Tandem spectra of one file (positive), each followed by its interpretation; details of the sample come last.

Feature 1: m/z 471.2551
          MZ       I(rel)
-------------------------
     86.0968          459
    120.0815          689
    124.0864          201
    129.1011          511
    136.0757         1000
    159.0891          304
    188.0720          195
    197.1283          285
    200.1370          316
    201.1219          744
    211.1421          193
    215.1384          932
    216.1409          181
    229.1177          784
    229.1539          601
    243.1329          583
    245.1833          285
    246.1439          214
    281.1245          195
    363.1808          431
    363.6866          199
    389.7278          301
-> Ion formula probably C20H35N6O7+. This spectrum alone may not be enough to confirm it. (p = 0.58). RT = 212 s.
Possible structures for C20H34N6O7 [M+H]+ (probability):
CC(C)CC(NC(=O)C(CCC(N)=O)NC(=O)C1CCCN1C(=O)C(N)CC(N)=O)C(=O)O (in silico) (0.06)
CCC(C)C(NC(=O)C(CCC(N)=O)NC(=O)C1CCCN1C(=O)C(N)CC(N)=O)C(=O)O (in silico) (0.04)
other (0.90)
Peak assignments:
86.0968 C5H12N+
124.0864 C6H10N3+
129.1011 C6H13N2O+
136.0757 C8H10NO+
197.1283 C10H17N2O2+
201.1219 C9H17N2O3+
211.1421 C9H17N5O+•
215.1384 C10H19N2O3+
229.1177 C10H17N2O4+
229.1539 C11H21N2O3+
243.1329 C11H19N2O4+
246.1439 C10H20N3O4+

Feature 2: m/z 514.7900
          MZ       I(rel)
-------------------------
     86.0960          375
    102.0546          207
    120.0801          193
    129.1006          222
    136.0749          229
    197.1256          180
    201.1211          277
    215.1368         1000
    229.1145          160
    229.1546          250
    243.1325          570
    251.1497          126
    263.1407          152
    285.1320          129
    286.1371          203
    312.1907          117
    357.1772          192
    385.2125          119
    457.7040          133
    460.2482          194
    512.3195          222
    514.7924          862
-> Fragments with one fitting formula: 120.0801 C8H10N+, 102.0546 C4H8NO2+, 86.0960 C5H12N+. Often a marker: 120.0801 (phenylalanine immonium), 86.0960 (leucine or isoleucine immonium); isomers are possible. RT = 212 s

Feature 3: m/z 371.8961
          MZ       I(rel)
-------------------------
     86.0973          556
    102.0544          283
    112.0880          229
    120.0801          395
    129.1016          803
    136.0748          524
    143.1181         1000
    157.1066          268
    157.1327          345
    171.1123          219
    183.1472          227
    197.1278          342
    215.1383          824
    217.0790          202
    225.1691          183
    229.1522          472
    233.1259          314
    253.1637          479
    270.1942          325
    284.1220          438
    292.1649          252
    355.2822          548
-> Fragments with one fitting formula: 171.1123 C8H15N2O2+, 129.1016 C6H13N2O+, 120.0801 C8H10N+, 102.0544 C4H8NO2+. Often a marker: 120.0801 (phenylalanine immonium); isomers are possible. RT = 211 s

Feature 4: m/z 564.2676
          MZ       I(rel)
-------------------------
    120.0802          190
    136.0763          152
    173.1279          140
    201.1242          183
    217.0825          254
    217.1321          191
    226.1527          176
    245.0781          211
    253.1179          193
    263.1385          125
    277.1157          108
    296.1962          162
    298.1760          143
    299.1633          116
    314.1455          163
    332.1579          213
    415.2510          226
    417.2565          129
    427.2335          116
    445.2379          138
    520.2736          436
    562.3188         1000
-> Fragments with one fitting formula: 173.1279 C8H17N2O2+, 120.0802 C8H10N+. Often a marker: 120.0802 (phenylalanine immonium); isomers are possible. RT = 219 s

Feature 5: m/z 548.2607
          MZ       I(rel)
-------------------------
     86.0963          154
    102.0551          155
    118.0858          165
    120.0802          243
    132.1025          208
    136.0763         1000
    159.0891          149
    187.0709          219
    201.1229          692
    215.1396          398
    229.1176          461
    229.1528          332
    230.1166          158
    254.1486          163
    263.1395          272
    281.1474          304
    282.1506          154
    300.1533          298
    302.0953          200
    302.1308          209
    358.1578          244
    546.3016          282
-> Fragments with one fitting formula: 120.0802 C8H10N+, 118.0858 C5H12NO2+, 102.0551 C4H8NO2+, 86.0963 C5H12N+. Often a marker: 120.0802 (phenylalanine immonium), 86.0963 (leucine or isoleucine immonium); isomers are possible. RT = 215 s

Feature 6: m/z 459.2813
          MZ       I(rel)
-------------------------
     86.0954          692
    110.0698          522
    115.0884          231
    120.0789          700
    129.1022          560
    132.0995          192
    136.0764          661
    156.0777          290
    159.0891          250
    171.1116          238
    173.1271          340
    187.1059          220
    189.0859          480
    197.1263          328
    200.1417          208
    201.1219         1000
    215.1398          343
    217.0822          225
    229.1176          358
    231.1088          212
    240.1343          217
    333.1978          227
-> Fragments with one fitting formula: 129.1022 C6H13N2O+. RT = 211 s

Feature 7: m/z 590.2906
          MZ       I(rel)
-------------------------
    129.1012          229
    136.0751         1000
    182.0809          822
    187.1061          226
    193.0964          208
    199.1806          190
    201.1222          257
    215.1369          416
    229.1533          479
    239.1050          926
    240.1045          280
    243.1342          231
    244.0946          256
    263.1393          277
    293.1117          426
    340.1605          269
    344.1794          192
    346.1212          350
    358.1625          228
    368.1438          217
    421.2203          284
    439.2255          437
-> Fragments with one fitting formula: 136.0751 C8H10NO+. Often a marker: 136.0751 (tyrosine immonium); isomers are possible. RT = 215 s

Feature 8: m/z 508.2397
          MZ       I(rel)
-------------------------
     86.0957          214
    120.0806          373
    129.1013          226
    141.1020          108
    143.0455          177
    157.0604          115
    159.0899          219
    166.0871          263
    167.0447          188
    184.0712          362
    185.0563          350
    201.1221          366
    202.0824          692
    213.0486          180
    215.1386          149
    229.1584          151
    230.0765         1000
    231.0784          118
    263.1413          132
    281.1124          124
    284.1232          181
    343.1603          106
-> Fragments with one fitting formula: 157.0604 C6H9N2O3+, 141.1020 C7H13N2O+, 120.0806 C8H10N+, 86.0957 C5H12N+. Often a marker: 120.0806 (phenylalanine immonium); isomers are possible. RT = 219 s

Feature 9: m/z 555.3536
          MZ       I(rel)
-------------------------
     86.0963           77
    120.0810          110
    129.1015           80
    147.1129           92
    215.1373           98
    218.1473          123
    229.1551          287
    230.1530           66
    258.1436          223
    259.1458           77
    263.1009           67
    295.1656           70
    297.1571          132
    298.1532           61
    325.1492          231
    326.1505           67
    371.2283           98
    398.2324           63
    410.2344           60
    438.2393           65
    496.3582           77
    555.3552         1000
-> Fragments with one fitting formula: 120.0810 C8H10N+, 86.0963 C5H12N+. Often a marker: 120.0810 (phenylalanine immonium), 86.0963 (leucine or isoleucine immonium); isomers are possible. RT = 219 s

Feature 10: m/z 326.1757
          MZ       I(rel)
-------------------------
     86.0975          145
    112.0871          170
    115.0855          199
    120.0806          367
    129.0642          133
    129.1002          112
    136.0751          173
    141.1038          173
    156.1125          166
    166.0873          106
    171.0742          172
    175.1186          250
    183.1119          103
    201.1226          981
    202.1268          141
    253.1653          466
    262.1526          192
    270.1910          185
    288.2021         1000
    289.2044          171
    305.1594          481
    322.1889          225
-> Fragments with one fitting formula: 136.0751 C8H10NO+, 120.0806 C8H10N+, 115.0855 C5H11N2O+. Often a marker: 136.0751 (tyrosine immonium), 120.0806 (phenylalanine immonium); isomers are possible. RT = 211 s

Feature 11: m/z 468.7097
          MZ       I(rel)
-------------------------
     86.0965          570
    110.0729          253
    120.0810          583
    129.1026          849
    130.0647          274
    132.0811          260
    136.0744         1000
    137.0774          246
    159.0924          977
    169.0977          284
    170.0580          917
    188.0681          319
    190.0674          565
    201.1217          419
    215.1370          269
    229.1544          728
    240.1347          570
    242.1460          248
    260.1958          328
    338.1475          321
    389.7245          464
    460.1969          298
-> Fragments with one fitting formula: 130.0647 C9H8N+, 120.0810 C8H10N+, 86.0965 C5H12N+. Often a marker: 130.0647 (indole methylene), 120.0810 (phenylalanine immonium), 86.0965 (leucine or isoleucine immonium); isomers are possible. RT = 216 s

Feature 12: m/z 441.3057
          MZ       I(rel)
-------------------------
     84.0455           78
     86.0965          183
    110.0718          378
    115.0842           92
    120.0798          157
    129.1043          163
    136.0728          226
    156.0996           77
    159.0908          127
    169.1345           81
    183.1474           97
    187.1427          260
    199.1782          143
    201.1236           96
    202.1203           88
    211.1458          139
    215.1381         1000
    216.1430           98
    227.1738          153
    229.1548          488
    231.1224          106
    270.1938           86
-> Likely formula C22H40N4O5 ([M+H]+, ion C22H41N4O5+). This scan alone may not settle the call. (p = 0.90). RT = 215 s.
Peak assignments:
86.0965 C5H12N+
110.0718 C5H8N3+
120.0798 C8H10N+
159.0908 C10H11N2+
187.1427 C9H19N2O2+
201.1236 C9H17N2O3+
215.1381 C10H19N2O3+
227.1738 C12H23N2O2+
229.1548 C11H21N2O3+

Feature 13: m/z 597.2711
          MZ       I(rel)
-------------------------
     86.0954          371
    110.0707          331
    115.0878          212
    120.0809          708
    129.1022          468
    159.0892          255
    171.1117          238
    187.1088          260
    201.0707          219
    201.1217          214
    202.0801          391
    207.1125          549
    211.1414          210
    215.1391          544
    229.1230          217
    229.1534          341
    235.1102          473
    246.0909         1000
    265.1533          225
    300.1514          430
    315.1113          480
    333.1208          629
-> Fragments with one fitting formula: 129.1022 C6H13N2O+, 120.0809 C8H10N+, 110.0707 C5H8N3+. Often a marker: 120.0809 (phenylalanine immonium), 110.0707 (histidine immonium); isomers are possible. RT = 216 s

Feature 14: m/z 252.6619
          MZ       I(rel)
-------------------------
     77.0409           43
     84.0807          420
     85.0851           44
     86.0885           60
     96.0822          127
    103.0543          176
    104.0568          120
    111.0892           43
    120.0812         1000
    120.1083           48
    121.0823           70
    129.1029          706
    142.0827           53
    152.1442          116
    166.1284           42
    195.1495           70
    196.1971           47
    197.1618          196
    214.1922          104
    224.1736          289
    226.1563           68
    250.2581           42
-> No confident match or formula. RT = 218 s

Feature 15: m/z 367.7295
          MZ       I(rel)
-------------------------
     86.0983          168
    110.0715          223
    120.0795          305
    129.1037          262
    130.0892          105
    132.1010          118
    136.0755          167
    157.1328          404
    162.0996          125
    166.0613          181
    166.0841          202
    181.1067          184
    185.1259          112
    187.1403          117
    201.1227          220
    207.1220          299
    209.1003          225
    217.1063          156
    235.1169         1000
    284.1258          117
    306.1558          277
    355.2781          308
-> Fragments with one fitting formula: 157.1328 C8H17N2O+, 136.0755 C8H10NO+. Often a marker: 136.0755 (tyrosine immonium); isomers are possible. RT = 212 s

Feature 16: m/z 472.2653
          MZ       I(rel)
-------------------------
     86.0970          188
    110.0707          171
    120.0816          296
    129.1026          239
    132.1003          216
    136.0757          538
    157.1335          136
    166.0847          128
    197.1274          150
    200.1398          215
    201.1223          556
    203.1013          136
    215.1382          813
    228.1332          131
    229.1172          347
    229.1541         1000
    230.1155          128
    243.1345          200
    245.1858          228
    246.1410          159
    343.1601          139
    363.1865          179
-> Fragments with one fitting formula: 157.1335 C8H17N2O+, 136.0757 C8H10NO+, 110.0707 C5H8N3+. Often a marker: 136.0757 (tyrosine immonium), 110.0707 (histidine immonium); isomers are possible. RT = 211 s

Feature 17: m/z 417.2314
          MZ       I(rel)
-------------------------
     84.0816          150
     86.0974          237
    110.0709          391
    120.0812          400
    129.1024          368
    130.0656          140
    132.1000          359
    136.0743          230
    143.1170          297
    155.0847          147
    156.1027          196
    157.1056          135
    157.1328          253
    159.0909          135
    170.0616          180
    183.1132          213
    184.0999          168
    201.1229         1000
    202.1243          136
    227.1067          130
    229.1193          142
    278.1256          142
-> Fragments with one fitting formula: 159.0909 C10H11N2+, 157.1328 C8H17N2O+, 155.0847 C12H11+, 129.1024 C6H13N2O+, 110.0709 C5H8N3+. Often a marker: 110.0709 (histidine immonium); isomers are possible. RT = 217 s

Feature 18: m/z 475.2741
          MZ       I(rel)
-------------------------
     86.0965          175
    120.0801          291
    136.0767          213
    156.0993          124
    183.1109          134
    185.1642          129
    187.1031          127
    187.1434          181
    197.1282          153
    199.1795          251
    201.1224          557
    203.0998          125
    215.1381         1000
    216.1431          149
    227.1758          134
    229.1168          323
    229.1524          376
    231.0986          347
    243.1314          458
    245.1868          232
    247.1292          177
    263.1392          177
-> Ion formula probably C21H39N4O8+. (p = 0.74). RT = 216 s.
Peak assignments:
86.0965 C5H12N+
120.0801 C8H10N+
185.1642 C10H21N2O+
187.1434 C9H19N2O2+
197.1282 C10H17N2O2+
199.1795 C11H23N2O+
201.1224 C9H17N2O3+
215.1381 C10H19N2O3+
229.1168 C10H17N2O4+
231.0986 C12H13N3O2+•
245.1868 C15H23N3+•

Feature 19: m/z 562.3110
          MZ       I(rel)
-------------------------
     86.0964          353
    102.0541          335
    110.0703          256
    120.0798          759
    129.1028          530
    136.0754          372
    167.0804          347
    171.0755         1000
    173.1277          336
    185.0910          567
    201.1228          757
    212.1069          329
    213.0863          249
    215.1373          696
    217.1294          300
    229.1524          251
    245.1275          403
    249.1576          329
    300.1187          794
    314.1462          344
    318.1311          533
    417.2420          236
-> Fragments with one fitting formula: 173.1277 C8H17N2O2+, 171.0755 C7H11N2O3+, 136.0754 C8H10NO+, 120.0798 C8H10N+, 110.0703 C5H8N3+, 102.0541 C4H8NO2+, 86.0964 C5H12N+. Often a marker: 136.0754 (tyrosine immonium), 120.0798 (phenylalanine immonium), 110.0703 (histidine immonium); isomers are possible. RT = 213 s

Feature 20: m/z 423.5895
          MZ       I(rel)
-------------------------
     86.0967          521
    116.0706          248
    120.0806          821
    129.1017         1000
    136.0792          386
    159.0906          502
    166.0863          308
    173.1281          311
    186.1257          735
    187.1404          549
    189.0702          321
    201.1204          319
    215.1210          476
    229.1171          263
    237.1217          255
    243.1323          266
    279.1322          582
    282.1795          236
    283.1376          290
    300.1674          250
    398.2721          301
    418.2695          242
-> Fragments with one fitting formula: 173.1281 C8H17N2O2+, 166.0863 C9H12NO2+, 159.0906 C10H11N2+, 129.1017 C6H13N2O+, 120.0806 C8H10N+, 116.0706 C5H10NO2+, 86.0967 C5H12N+. Often a marker: 159.0906 (tryptophan immonium), 120.0806 (phenylalanine immonium), 86.0967 (leucine or isoleucine immonium); isomers are possible. RT = 212 s

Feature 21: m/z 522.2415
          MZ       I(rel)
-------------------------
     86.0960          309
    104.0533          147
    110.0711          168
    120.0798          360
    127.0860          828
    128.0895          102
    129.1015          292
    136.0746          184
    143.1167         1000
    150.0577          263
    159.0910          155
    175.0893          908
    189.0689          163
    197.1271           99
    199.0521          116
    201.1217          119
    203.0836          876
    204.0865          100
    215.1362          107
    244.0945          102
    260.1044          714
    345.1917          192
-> Ion formula probably C21H40N5O6S2+. (p = 0.69). RT = 218 s.
Peak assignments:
86.0960 C5H12N+
104.0533 C4H10NS+
110.0711 C5H8N3+
120.0798 C8H10N+
127.0860 C6H11N2O+
129.1015 C6H13N2O+
136.0746 C8H10NO+
143.1167 C7H15N2O+
150.0577 C5H12NO2S+
159.0910 C10H11N2+
175.0893 C7H15N2OS+
197.1271 C10H17N2O2+
199.0521 C8H11N2O2S+
203.0836 C8H15N2O2S+

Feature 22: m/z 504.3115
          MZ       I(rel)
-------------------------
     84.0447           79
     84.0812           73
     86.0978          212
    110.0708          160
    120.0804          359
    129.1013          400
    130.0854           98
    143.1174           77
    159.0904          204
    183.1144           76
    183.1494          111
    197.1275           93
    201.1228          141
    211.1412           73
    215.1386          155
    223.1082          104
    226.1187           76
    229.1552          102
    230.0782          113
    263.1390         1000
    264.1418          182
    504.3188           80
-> Fragments with one fitting formula: 143.1174 C7H15N2O+, 120.0804 C8H10N+, 110.0708 C5H8N3+, 84.0812 C5H10N+, 84.0447 C4H6NO+. Often a marker: 120.0804 (phenylalanine immonium), 110.0708 (histidine immonium); isomers are possible. RT = 218 s

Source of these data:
Sample origin: Homo sapiens
Mass spectrometer: maXis
Study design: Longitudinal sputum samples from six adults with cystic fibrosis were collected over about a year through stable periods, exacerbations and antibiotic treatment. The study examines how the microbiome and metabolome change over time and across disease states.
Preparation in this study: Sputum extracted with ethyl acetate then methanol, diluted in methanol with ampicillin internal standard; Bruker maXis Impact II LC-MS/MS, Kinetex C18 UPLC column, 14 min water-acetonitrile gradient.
Sample metadata: extract: ethyl acetate and methanol; material: sputum; method: Bruker maXis Impact II, C18 reversed-phase LC-MS/MS; clinical group: cystic fibrosis
Project: Longitudinal CF Sputum Samples
Repository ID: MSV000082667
